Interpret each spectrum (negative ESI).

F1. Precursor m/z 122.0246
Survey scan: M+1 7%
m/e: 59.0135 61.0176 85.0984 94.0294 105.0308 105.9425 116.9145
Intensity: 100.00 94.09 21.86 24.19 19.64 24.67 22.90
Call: The ion is C6H4NO2-. A better scan would help confirm this. RT 12.4 min. CE 35.

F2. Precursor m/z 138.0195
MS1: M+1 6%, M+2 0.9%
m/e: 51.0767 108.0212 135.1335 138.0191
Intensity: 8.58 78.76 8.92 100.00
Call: Likely formula C6H5NO3 ([M-H]-, ion C6H4NO3-). RT 12.4 min. CE 35.

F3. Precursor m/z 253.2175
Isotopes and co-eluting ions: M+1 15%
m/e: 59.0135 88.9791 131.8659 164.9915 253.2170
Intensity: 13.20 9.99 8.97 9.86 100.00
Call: Best ion formula, uncertain: C16H29O2-. RT 12.4 min. CE 35.

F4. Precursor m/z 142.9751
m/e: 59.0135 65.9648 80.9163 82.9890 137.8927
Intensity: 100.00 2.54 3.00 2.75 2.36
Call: Best ion formula, uncertain: C2H4ClO5-. This ion alone may not settle the call. The spectrum may be mixed. RT 12.4 min. CE 35.

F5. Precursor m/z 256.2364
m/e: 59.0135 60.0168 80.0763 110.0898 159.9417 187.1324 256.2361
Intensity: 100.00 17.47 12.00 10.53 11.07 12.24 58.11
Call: The ion is C16H31O2-. What was isolated is the M+1 isotope of that ion. RT 12.4 min. CE 35.

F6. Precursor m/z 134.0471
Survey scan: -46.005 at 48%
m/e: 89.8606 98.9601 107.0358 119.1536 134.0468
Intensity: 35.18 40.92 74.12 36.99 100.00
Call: The ion is C5H4N5-. RT 12.4 min. CE 35.

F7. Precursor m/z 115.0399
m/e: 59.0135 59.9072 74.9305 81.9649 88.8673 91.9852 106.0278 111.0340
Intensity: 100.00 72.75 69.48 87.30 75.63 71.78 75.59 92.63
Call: The ion is C5H7O3-. A better scan would help confirm this. Much of the strong signal is not assigned to this ion. The spectrum may be mixed. RT 12.4 min. CE 35.

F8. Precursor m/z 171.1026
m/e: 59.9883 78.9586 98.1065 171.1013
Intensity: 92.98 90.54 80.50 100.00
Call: Best ion formula, uncertain: C9H15O3-. Much of the strong signal is not assigned to this ion. The spectrum may be mixed. RT 12.4 min. CE 35.

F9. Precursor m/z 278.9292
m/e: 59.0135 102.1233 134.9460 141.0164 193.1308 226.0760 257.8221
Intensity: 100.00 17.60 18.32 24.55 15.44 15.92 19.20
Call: Likely salt cluster ion: C4H6O8ClNaK-. A better scan would help confirm this. RT 12.4 min. CE 35.

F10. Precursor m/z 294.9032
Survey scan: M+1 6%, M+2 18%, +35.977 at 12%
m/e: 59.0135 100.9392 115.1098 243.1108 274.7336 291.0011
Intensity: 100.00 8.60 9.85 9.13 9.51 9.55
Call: Likely salt cluster ion: C4H6O8ClK2-. A better scan would help confirm this. RT 12.5 min. CE 35.

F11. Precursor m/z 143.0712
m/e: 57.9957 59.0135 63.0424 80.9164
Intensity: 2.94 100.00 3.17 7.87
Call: Likely formula C7H12O3 ([M-H]-, ion C7H11O3-). The spectrum may be mixed. RT 12.5 min. CE 35.
Annotated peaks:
- 59.0135 = C2H3O2- (loss of C5H8O)

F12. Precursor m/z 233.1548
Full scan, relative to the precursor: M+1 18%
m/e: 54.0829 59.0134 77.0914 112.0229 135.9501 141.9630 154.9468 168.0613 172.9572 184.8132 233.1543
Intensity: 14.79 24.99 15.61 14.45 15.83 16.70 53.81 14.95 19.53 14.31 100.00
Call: Best ion formula, uncertain: C15H21O2-. A better scan would help confirm this. Much of the strong signal is not assigned to this ion. RT 12.5 min. CE 35.

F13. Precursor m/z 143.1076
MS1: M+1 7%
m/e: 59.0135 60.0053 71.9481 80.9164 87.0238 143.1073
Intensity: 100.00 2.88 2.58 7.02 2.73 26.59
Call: Likely formula C8H16O2 ([M-H]-, ion C8H15O2-). RT 12.5 min. CE 35.
Ranked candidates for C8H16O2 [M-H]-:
- Hexyl acetate, CCCCCCOC(C)=O (0.25)
- other (0.75)
Annotated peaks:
- 143.1073 = C8H15O2- (precursor)
- 59.0135 = C2H3O2- (loss of C6H12)

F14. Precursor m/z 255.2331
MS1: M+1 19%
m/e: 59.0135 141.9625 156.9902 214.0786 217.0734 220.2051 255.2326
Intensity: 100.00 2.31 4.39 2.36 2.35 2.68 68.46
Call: Likely formula C16H32O2 ([M-H]-, ion C16H31O2-). RT 12.5 min. CE 35.
Ranked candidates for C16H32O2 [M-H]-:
- Tetradecyl acetate, CCCCCCCCCCCCCCOC(C)=O (0.25)
- tetradecan-2-yl acetate, CCCCCCCCCCCCC(C)OC(C)=O (0.05)
- tetradecan-7-yl acetate, CCCCCCCC(CCCCCC)OC(C)=O (0.04)
- tetradecan-6-yl acetate, CCCCCCCCC(CCCCC)OC(C)=O (0.03)
- other (0.63)
Annotated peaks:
- 255.2326 = C16H31O2- (precursor)
- 59.0135 = C2H3O2- (loss of C14H28)

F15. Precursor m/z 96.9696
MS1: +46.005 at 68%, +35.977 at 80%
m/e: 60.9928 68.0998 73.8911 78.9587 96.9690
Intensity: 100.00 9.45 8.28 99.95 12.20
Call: Likely formula CH3ClO3 ([M-H]-, ion CH2ClO3-). A better scan would help confirm this. RT 12.5 min. CE 35.
Ranked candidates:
- chloromethanetriol, OC(O)(O)Cl as [M-H]- (0.21)
- Carbonic acid, O=C(O)O as [M+Cl]- (0.06)
- other (0.73)
Annotated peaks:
- 96.9690 = CH2ClO3- (precursor)
- 78.9587 = CClO2- (loss of H2O)
- 60.9928 = CHO3- (loss of HCl)

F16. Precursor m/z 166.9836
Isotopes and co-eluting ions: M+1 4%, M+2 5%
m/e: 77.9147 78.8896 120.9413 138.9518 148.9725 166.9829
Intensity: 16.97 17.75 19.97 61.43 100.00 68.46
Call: Likely inorganic or metal-containing ion. RT 12.5 min. CE 35.

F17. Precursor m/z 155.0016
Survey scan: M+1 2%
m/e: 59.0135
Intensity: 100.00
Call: Best ion formula, uncertain: C3H7O5S-. The call may need more than this one scan. RT 12.5 min. CE 35.
Ranked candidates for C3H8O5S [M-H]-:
- LLQ, O=S(=O)(O)CC(O)CO (0.45)
- 2,2-dihydroxypropane-1-sulfonic acid, CC(O)(O)CS(=O)(=O)O (0.03)
- other (0.52)
Annotated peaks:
- 59.0135 = C2H3O2- (loss of CH4O3S)

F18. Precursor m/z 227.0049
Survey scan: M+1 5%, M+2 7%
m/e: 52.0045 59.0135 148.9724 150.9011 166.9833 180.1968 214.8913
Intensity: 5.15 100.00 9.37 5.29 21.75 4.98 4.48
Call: Tentative formulas, best first: C6H11O5S2- (score 0.53, explains 55%). The first would be C6H12O5S2 as [M-H]-. Assuming C6H11O5S2-: assigned ions: 166.9833 C4H7O3S2-, 148.9724 C4H5O2S2-, 59.0135 C2H3O2-. Neutral losses: C2H4O2 to 166.9833. RT 12.5 min. CE 35.

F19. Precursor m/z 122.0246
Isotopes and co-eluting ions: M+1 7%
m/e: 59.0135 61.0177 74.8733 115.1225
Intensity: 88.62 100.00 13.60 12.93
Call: The ion is C6H4NO2-. A better scan would help confirm this. RT 12.5 min. CE 35.

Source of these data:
Organism: Vibrio cholerae
Mass spectrometer: Thermo Fusion Orbitrap
Study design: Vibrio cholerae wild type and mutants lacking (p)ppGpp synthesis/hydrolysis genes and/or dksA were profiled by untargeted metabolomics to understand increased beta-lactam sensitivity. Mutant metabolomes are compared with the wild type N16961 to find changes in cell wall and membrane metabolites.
Strain: N16961 background
Method: hilic neg
Material: bacterial cells
This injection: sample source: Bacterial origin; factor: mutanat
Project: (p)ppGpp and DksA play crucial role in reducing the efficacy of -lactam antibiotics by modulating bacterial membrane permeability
